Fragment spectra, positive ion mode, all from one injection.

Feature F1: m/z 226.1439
m/z 108.0592: 6 | m/z 123.0825: 5 | m/z 129.0983: 6 | m/z 135.0474: 6 | m/z 144.1077: 7 | m/z 163.0737: 6 | m/z 165.0870: 6 | m/z 168.0779: 100 = C9H12O3+• | m/z 169.0816: 12 | m/z 178.0980: 8 | m/z 180.1788: 6 | m/z 181.0817: 10 | m/z 192.0650: 6 | m/z 193.0831: 6 | m/z 194.0945: 29 = C11H14O3+• | m/z 195.0701: 7 | m/z 195.0905: 6 | m/z 207.1712: 6 | m/z 207.2313: 6 | m/z 209.1171: 98 = C12H17O3+ loss of NH3 | m/z 210.0848: 9 | m/z 210.1221: 27
-> Composition C12H20NO3+; not identified further. A better scan would help confirm this. Eluted at 5.0 min.

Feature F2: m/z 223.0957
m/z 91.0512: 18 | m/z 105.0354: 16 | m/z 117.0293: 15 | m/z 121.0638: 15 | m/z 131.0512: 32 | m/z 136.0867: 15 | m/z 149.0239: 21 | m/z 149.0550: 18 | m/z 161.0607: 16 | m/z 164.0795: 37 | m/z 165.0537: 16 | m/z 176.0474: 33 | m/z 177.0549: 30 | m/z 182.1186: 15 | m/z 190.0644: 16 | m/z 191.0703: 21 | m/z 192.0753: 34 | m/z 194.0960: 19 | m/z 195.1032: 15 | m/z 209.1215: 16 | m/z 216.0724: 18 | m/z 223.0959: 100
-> Composition C12H15O4+; not identified further. A better scan would help confirm this. Much of the strong signal is not assigned to this ion. Eluted at 5.1 min.

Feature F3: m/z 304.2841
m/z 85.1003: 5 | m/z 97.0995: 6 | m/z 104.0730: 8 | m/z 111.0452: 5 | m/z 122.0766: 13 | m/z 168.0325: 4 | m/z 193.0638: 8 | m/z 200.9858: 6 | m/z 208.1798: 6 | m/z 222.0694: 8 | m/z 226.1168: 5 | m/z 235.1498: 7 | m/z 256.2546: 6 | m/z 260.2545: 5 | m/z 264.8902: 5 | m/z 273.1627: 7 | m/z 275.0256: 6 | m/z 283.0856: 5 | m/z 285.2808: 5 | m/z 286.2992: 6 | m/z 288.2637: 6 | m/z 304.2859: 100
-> Tentative composition C17H38NO3+. A better scan would help confirm this. Eluted at 5.1 min.

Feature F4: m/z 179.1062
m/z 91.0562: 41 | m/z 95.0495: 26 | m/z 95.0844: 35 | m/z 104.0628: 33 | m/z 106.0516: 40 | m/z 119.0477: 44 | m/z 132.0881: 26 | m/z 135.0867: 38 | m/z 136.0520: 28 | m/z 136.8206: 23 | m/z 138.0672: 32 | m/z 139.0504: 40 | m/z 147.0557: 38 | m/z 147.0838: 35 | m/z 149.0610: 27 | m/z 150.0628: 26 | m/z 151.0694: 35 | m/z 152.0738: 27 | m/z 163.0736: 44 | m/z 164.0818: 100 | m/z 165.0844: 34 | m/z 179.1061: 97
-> Tentative composition C11H15O2+. A better scan would help confirm this. Eluted at 5.1 min.

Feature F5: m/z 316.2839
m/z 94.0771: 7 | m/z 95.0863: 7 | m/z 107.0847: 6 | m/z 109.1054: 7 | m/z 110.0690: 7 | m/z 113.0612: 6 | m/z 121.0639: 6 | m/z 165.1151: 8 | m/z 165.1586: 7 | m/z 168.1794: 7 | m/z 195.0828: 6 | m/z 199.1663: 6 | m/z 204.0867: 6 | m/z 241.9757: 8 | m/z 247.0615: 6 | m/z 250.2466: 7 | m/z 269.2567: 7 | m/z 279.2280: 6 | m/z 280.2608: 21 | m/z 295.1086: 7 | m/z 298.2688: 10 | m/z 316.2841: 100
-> Tentative composition C18H38NO3+. A better scan would help confirm this. Eluted at 5.2 min.

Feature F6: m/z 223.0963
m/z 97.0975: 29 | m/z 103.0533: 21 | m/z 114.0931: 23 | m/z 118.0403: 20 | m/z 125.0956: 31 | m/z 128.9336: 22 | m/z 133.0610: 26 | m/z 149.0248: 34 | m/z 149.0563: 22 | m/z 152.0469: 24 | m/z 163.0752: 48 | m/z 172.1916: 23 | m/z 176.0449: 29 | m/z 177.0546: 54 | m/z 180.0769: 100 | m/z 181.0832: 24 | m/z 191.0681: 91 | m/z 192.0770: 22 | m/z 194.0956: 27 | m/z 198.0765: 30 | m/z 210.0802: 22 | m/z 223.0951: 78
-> C12H15O4+; most likely C12H14O4 as [M+H]+. No structure assigned. Eluted at 5.1 min.

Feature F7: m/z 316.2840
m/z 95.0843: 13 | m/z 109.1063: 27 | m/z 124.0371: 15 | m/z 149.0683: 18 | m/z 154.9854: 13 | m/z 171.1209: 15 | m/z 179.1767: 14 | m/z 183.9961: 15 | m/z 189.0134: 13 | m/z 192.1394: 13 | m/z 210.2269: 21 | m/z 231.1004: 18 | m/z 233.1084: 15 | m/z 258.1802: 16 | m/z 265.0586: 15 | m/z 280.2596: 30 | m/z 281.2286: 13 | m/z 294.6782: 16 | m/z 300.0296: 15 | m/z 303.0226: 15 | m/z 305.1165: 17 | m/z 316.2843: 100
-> Tentative composition C18H38NO3+. A better scan would help confirm this. Much of the strong signal is not assigned to this ion. Eluted at 5.2 min.

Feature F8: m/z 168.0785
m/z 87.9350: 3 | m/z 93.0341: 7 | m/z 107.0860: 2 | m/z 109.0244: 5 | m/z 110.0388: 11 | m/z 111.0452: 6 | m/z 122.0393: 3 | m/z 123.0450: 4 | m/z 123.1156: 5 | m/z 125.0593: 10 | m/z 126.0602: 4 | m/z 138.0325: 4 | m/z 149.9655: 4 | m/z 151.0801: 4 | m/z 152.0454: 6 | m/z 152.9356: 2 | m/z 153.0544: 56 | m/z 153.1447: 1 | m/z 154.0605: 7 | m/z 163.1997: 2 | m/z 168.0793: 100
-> Small ions: 123.0450 C7H7O2+, 93.0341 C6H5O+. Tentative formulas, best first: C5H15NO3P+, score 0.17. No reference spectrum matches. Eluted at 5.0 min.

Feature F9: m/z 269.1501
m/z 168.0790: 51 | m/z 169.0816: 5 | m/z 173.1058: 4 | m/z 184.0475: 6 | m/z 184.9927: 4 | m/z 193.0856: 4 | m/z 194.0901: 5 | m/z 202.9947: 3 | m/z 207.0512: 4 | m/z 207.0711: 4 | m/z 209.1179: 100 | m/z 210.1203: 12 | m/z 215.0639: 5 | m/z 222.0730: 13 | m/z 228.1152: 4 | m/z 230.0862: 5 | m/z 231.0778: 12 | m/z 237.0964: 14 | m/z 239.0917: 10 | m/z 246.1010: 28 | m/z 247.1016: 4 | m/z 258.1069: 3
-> Tentative formulas, best first: C13H21N2O4+, score 0.12. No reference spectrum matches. Eluted at 5.0 min.

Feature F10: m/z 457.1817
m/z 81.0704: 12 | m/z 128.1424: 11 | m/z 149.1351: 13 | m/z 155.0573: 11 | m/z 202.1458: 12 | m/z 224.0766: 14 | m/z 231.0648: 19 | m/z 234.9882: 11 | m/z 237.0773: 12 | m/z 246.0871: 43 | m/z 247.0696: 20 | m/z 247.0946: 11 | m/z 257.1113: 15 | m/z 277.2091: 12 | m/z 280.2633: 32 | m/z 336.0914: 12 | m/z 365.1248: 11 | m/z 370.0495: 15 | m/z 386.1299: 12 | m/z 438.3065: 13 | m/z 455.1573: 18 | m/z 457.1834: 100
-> Small ions: 128.1424 C8H18N+, 81.0704 C6H9+. Formula: undetermined. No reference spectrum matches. Eluted at 5.1 min.

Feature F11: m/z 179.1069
m/z 95.0522: 10 | m/z 103.0513: 7 | m/z 111.9688: 7 | m/z 117.0208: 5 | m/z 121.0639: 6 = C8H9O+ loss of C3H6O | m/z 122.0766: 7 | m/z 123.0458: 10 | m/z 131.0466: 8 | m/z 133.0651: 11 = C9H9O+ loss of C2H6O | m/z 136.0891: 6 | m/z 138.0677: 69 = C8H10O2+• | m/z 139.0704: 10 | m/z 147.0823: 7 | m/z 148.0889: 6 | m/z 149.0605: 17 = C9H9O2+ loss of C2H6 | m/z 151.0780: 7 | m/z 161.0606: 7 | m/z 162.0486: 6 | m/z 164.0837: 76 = C10H12O2+• | m/z 165.0889: 10 | m/z 171.0612: 8 | m/z 179.1062: 100 = C11H15O2+ (precursor)
-> C11H15O2+; most likely C11H14O2 as [M+H]+. No structure assigned. A better scan would help confirm this. Eluted at 5.0 min.
Candidates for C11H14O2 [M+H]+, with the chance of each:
  0.21 Methyl eugenol, C=CCc1ccc(OC)c(OC)c1
  0.07 2-cyclopropyl-1,3-dimethoxybenzene, COc1cccc(OC)c1C1CC1
  0.06 3-(3,5-dimethoxyphenyl)-1-propene, C=CCc1cc(OC)cc(OC)c1
  0.04 3-methyleugenol, C=CCc1ccc(O)c(OC)c1C
  0.62 none of these

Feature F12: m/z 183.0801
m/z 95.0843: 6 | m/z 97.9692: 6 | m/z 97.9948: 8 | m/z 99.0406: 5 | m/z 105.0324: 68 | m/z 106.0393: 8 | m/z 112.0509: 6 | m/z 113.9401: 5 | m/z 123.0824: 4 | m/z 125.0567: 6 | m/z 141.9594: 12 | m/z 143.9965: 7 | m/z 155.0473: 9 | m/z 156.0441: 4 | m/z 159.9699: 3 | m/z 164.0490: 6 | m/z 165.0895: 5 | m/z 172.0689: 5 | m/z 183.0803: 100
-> Composition C13H11O+; not identified further. A better scan would help confirm this. Eluted at 5.2 min.

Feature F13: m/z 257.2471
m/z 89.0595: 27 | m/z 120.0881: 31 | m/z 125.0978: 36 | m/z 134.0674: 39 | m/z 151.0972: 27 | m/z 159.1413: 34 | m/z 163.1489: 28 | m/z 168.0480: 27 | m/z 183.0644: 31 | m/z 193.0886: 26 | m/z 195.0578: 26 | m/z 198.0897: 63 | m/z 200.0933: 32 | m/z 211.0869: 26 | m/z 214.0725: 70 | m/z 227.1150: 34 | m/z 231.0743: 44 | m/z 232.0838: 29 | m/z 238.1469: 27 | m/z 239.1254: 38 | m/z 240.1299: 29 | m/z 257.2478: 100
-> Tentative composition C16H33O2+. A better scan would help confirm this. Much of the strong signal is not assigned to this ion. Eluted at 5.2 min.

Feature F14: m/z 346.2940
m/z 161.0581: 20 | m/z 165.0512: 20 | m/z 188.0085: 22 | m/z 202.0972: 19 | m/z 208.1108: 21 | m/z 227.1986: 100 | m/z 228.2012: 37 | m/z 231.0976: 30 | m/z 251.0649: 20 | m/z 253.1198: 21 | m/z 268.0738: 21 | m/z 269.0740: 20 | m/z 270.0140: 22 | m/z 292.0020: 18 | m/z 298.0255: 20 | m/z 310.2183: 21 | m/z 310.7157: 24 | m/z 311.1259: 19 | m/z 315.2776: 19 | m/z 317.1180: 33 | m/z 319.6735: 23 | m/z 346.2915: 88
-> Formula: undetermined. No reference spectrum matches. Eluted at 5.1 min.

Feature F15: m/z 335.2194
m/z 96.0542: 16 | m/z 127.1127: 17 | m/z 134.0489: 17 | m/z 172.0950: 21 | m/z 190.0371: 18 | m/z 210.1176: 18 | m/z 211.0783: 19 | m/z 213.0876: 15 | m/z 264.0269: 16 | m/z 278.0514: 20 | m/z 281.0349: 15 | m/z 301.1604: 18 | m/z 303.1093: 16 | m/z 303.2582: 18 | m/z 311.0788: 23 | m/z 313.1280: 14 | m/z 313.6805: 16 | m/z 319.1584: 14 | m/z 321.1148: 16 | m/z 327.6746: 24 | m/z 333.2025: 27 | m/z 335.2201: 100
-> Tentative composition C18H32NaO4+. A better scan would help confirm this. Much of the strong signal is not assigned to this ion. Eluted at 5.2 min.

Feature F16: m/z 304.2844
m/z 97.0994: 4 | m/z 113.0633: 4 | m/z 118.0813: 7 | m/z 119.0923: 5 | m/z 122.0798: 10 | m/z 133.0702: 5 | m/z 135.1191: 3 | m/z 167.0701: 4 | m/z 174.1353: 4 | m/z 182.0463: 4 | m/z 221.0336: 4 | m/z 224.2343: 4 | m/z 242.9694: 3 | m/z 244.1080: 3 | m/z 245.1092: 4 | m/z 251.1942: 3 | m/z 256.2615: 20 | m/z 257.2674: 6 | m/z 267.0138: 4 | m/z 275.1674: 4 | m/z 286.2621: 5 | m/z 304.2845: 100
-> Tentative composition C17H38NO3+. A better scan would help confirm this. Eluted at 5.2 min.

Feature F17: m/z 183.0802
m/z 97.9706: 4 | m/z 105.0335: 64 = C7H5O+ loss of C6H6 | m/z 106.0381: 11 | m/z 114.9546: 3 | m/z 123.0779: 4 | m/z 136.0681: 6 | m/z 139.1042: 3 | m/z 140.0460: 4 | m/z 141.9579: 14 | m/z 144.0002: 2 | m/z 149.1022: 1 | m/z 151.0702: 5 | m/z 156.1358: 5 | m/z 159.9698: 4 | m/z 164.0488: 5 | m/z 165.1028: 8 | m/z 166.1255: 4 | m/z 168.0735: 5 | m/z 172.0609: 6 | m/z 180.9828: 4 | m/z 183.0805: 100 = C13H11O+ (precursor)
-> [M+H]+ of C13H10O; a weak lead is Benzophenone, O=C(c1ccccc1)c1ccccc1 or something close to it. Class: Benzene and substituted derivatives. Eluted at 5.3 min.
Candidates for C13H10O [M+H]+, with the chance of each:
  0.44 Benzophenone, O=C(c1ccccc1)c1ccccc1
  0.04 Atractylodin, CC=CC#CC#CC=Cc1ccco1
  0.52 none of these

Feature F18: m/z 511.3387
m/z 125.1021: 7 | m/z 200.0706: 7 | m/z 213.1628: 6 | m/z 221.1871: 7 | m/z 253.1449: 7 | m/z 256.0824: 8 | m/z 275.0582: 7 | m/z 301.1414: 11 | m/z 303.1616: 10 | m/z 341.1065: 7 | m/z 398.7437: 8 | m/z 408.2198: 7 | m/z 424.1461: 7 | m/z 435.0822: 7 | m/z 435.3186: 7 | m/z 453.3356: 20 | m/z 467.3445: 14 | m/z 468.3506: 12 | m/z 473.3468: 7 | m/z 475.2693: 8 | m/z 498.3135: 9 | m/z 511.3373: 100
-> Tentative composition C30H48NaO5+. Another ion of the same compound would help confirm this. Eluted at 5.3 min.

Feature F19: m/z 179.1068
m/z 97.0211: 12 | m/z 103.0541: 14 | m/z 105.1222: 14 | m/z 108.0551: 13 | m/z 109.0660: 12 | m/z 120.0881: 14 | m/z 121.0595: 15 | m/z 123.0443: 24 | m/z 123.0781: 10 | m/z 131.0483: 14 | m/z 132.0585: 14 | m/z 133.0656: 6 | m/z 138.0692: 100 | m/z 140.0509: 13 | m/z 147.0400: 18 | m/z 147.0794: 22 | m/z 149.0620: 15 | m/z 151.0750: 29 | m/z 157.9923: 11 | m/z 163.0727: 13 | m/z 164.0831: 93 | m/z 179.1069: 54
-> Composition C11H15O2+; not identified further. A better scan would help confirm this. Eluted at 5.1 min.

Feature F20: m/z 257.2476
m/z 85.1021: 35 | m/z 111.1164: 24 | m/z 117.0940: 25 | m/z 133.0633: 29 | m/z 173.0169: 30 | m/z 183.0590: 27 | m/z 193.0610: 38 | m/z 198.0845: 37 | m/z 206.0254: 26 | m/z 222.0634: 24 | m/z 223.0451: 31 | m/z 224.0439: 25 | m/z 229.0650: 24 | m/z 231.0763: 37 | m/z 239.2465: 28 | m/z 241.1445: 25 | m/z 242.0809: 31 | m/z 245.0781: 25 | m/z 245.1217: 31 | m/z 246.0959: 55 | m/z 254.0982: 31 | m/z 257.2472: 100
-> Tentative composition C16H33O2+. Much of the strong signal is not assigned to this ion. Eluted at 5.2 min.

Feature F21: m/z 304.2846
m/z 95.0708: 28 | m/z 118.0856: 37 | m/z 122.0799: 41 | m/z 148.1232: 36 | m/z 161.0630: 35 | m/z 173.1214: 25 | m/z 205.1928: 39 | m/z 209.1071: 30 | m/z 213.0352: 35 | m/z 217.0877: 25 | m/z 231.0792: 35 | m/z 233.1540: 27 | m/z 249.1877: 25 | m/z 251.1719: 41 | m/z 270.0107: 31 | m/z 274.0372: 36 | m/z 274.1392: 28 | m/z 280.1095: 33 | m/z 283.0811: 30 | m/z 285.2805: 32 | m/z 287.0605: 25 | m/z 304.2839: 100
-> Tentative composition C17H38NO3+. A better scan would help confirm this. Much of the strong signal is not assigned to this ion. Eluted at 5.1 min.

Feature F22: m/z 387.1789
m/z 137.0648: 23 | m/z 163.0748: 34 = C10H11O2+ | m/z 165.0908: 20 = C10H13O2+ | m/z 167.0699: 40 = C9H11O3+ | m/z 168.0839: 21 | m/z 171.0819: 20 | m/z 181.0833: 27 = C8H14NaO3+ | m/z 191.0705: 29 = C11H11O3+ | m/z 192.0763: 39 | m/z 197.0816: 55 = C10H13O4+ | m/z 201.0946: 21 | m/z 203.1112: 28 | m/z 223.0963: 100 = C12H15O4+ | m/z 224.0992: 30 | m/z 247.1020: 21 | m/z 265.1230: 23 = C18H17O2+ | m/z 293.1036: 21 = C15H17O6+ loss of C5H11Na | m/z 298.1146: 24 | m/z 332.1411: 21 | m/z 345.1539: 21 | m/z 346.1365: 67 = C17H23NaO6+• | m/z 362.1184: 22
-> Tentative composition C20H28NaO6+. Eluted at 5.2 min.

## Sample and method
Organism: Homo sapiens
Mass spectrometer: maXis
Study design: Untargeted MS/MS of swabs from human skin (hand) and from surfaces in their homes (walls and floors of living room, bedroom, kitchen, bathroom) in Amazon cities. The design allows comparing body skin with house surfaces and surfaces between rooms and cities.
Preparation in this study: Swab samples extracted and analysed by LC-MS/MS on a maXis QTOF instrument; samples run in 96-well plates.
Material: skin of right hand
Dataset: Amazon skin and environmental samples
Tags: Amazon, skin, environment
